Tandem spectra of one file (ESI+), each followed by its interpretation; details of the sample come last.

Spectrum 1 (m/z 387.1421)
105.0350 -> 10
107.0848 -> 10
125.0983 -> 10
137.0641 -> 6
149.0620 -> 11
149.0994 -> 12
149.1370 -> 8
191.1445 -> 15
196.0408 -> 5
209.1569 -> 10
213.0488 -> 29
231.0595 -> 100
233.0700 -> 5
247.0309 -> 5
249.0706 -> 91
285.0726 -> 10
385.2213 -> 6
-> Likely metal adduct ion. (p = 0.60). RT 3.0 min.

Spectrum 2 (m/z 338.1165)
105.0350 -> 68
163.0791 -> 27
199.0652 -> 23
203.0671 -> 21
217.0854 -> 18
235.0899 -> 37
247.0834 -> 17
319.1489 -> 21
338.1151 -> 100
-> Ranked ion formulas (unconfirmed): C15H20N3O4S+ 0.48. RT 3.1 min.

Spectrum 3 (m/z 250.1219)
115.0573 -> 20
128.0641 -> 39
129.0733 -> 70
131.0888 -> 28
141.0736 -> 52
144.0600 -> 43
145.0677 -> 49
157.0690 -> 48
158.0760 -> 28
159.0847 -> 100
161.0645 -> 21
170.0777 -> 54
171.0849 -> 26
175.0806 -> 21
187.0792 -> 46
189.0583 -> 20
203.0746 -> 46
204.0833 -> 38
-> Ranked ion formulas (unconfirmed): C9H20N3O3S+ 0.18. RT 3.1 min.

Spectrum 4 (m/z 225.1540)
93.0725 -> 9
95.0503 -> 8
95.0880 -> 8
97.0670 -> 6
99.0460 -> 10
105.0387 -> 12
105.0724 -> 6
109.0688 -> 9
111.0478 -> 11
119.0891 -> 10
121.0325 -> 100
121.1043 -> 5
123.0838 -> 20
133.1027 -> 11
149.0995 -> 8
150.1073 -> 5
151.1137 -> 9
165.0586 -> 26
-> No confident match or formula. RT 3.1 min.

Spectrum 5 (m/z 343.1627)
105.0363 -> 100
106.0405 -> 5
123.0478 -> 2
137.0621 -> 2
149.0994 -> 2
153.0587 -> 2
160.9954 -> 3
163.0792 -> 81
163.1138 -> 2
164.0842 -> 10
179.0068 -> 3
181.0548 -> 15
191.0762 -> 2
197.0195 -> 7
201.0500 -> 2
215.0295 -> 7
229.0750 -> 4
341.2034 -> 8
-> Tentative composition C19H23N2O4+. A better scan would help confirm this. Some main peaks are unassigned, so the spectrum may be mixed. RT 3.2 min.

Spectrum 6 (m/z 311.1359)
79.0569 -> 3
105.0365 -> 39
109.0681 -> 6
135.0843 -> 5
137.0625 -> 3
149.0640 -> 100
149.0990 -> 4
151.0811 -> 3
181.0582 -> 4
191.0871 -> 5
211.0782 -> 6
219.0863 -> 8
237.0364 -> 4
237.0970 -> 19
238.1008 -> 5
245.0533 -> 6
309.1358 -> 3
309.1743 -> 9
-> Ion formula C16H20N2NaO3+; adduct and structure open. Another ion of the same compound would help confirm this. Some main peaks are unassigned, so the spectrum may be mixed. RT 3.3 min.

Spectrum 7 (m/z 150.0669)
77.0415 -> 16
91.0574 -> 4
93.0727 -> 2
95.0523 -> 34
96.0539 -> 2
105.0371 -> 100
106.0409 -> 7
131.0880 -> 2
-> Tentative composition C7H8N3O+. A better scan would help confirm this. Some main peaks are unassigned, so the spectrum may be mixed. RT 3.3 min.

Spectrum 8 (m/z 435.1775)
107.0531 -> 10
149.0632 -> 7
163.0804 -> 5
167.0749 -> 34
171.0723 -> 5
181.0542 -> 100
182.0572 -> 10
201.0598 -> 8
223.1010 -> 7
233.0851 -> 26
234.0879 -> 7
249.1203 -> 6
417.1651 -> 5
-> Ranked ion formulas (unconfirmed): C18H31N2O8S+ 0.17. RT 3.3 min.

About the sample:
Organism or sample type: Homo sapiens
MS platform: maXis
Preparation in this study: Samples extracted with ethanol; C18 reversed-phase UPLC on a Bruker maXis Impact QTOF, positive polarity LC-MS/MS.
Material: oral cavity swab
Method: C18 RP-UPLC maXis Impact positive mode
Clinical group: healthy late preterm infant
Repository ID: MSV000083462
